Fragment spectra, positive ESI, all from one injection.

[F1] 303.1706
[55.0547, 6] C4H7+
[83.0856, 19] C6H11+
[107.0856, 7] C8H11+
[108.0806, 30] C7H10N+
[126.0912, 51] C7H12NO+
[136.0757, 18] C8H10NO+
[150.0913, 100] C9H12NO+
[178.0863, 55] C10H12NO2+
[257.1277, 45] C15H17N2O2+ loss of C2H6O
[275.1759, 20] C16H23N2O2+ loss of CO
[285.1224, 29]
[285.1506, 13]
Which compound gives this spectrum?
The ion is C17H23N2O3+. A better scan would help confirm this. Estimated probability 0.97. It comes off at 3.7 min.

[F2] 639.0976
[51.0206, 4]
[85.0282, 5] C4H5O2+
[101.0232, 8] C4H5O3+
[104.9910, 5]
[111.0065, 5]
[138.0153, 5]
[153.0184, 42] C7H5O4+
[164.2023, 5]
[265.0500, 9] C16H9O4+
[267.0651, 49] C16H11O4+
[269.0465, 6]
[281.0444, 12] C16H9O5+
[293.0439, 5] C17H9O5+
[310.0470, 11] C17H10O6+•
[311.0547, 83] C17H11O6+
[313.1321, 5]
[337.0342, 100]
[338.0372, 11]
[419.0753, 62] C23H15O8+
[420.0807, 8]
[465.0821, 15] C24H17O10+
[639.1020, 6] precursor
Best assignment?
Likely formula C30H22O16 ([M+H]+, ion C30H23O16+). Estimated probability 0.75. It comes off at 3.7 min.

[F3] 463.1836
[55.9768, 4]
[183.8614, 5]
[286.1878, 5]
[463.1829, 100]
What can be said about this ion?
The ion is C24H28N2NaO6+. Another ion of the same compound would help confirm this. It comes off at 3.7 min.

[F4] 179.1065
[56.9652, 16]
[58.0656, 3]
[67.0545, 6] C5H7+
[79.0544, 4] C6H7+
[81.0701, 7] C6H9+ loss of C5H6O2
[91.0543, 28] C7H7+ loss of C4H8O2
[93.0701, 5] C7H9+ loss of C4H6O2
[94.9459, 3]
[95.0491, 5] C6H7O+ loss of C5H8O
[95.0856, 5] C7H11+ loss of C4H4O2
[97.9911, 4]
[105.0699, 12] C8H9+ loss of C3H6O2
[117.0700, 6] C9H9+ loss of C2H6O2
[119.0493, 19] C8H7O+ loss of C3H8O
[119.0855, 100] C9H11+ loss of C2H4O2
[120.0888, 5]
[121.1011, 5] C9H13+ loss of C2H2O2
[128.8607, 4]
[128.9509, 4]
[133.1013, 46] C10H13+ loss of CH2O2
[137.0598, 4] C8H9O2+ loss of C3H6
[137.0957, 23] C9H13O+ loss of C2H2O
[143.0858, 4] C11H11+ loss of 2 H2O
[147.0439, 48]
[151.1118, 5] C10H15O+ loss of CO
[155.9750, 7]
[161.0965, 22] C11H13O+ loss of H2O
[161.1323, 7]
[164.0761, 3]
[175.0275, 4]
[179.1065, 51] precursor
Annotation?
Likely formula C11H14O2 ([M+H]+, ion C11H15O2+). Estimated probability 0.74. It comes off at 3.9 min.

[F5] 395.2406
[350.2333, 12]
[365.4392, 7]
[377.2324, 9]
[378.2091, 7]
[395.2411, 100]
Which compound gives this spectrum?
Best ion formula, uncertain: C20H36NaO6+. A better scan would help confirm this. It comes off at 4.2 min.

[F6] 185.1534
[55.0547, 39] C4H7+
[56.9653, 45]
[57.0339, 9] C3H5O+
[57.0704, 34] C4H9+
[67.0547, 18] C5H7+
[69.0702, 100] C5H9+
[71.0496, 22] C4H7O+
[71.0858, 20] C5H11+
[74.9291, 7]
[79.0545, 14] C6H7+
[81.0700, 38] C6H9+
[83.0494, 11] C5H7O+
[83.0857, 95] C6H11+
[84.9598, 31]
[85.0650, 24] C5H9O+
[93.0699, 57] C7H9+ loss of C4H12O2
[95.0856, 32] C7H11+ loss of C4H10O2
[97.0648, 36] C6H9O+ loss of C5H12O
[97.1012, 30] C7H13+ loss of C4H8O2
[99.0805, 16] C6H11O+ loss of C5H10O
[107.0856, 41] C8H11+ loss of C3H10O2
[109.1012, 27] C8H13+ loss of C3H8O2
[111.0806, 17] C7H11O+ loss of C4H10O
[113.0964, 12] C7H13O+ loss of C4H8O
[115.0758, 8] C6H11O2+ loss of C5H10
[121.1012, 26] C9H13+ loss of C2H8O2
[123.1168, 9] C9H15+ loss of C2H6O2
[125.0961, 8] C8H13O+ loss of C3H8O
[125.1324, 8] C9H17+ loss of C2H4O2
[149.1325, 93] C11H17+ loss of 2 H2O
[157.1014, 12]
[161.8929, 8]
[162.0070, 8]
[167.1306, 8]
[167.1428, 43] C11H19O+ loss of H2O
[170.1096, 8]
Best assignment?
Likely delta-Undecalactone, CCCCCCC1CCCC(=O)O1 or a close isomer (C11H20O2, [M+H]+). Estimated probability 0.79. It comes off at 4.4 min.
Chance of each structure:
  0.17 delta-Undecalactone, CCCCCCC1CCCC(=O)O1 as [M+H]+
  0.06 11-hydroxyundecanoic acid, O=C(O)CCCCCCCCCCO as [M+H-H2O]+
  0.04 CCCCCCC1(C)CCC(=O)O1 as [M+H]+
  0.73 none of these

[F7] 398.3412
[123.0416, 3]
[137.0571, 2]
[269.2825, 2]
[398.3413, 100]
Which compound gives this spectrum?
Best ion formula, uncertain: C27H44NO+. Another ion of the same compound would help confirm this. It comes off at 4.6 min.

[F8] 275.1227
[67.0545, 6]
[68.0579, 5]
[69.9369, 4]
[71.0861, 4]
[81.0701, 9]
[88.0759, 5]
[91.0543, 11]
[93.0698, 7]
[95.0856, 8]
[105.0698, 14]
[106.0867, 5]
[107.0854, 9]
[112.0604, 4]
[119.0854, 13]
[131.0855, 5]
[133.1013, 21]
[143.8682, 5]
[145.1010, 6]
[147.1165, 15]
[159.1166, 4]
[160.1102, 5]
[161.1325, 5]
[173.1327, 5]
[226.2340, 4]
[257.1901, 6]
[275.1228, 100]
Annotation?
Fragments with one fitting formula: 173.1327 C13H17+, 161.1325 C12H17+, 159.1166 C12H15+, 147.1165 C11H15+, 145.1010 C11H13+, 133.1013 C10H13+, 131.0855 C10H11+, 119.0854 C9H11+, 107.0854 C8H11+, 106.0867 C4H12NO2+, 105.0698 C8H9+, 95.0856 C7H11+, 93.0698 C7H9+, 91.0543 C7H7+, 88.0759 C4H10NO+, 81.0701 C6H9+, 67.0545 C5H7+. Tentative formulas, best first: C11H19N2O6+ 0.12. It comes off at 5.0 min.

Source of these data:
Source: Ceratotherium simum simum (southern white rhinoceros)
Mass spectrometer: Q Exactive
Sample metadata: method: C18 reverse phase, positive ESI, Q Exactive; sex: female; extract: methanol-water (1:1); setting: zoo; health: healthy; material: feces; latitude and longitude as deposited: 32.88 N, 117.23 W
Data set: SD Zoo - Rhino fecal samples 2019
Keywords: Rhino, fecal
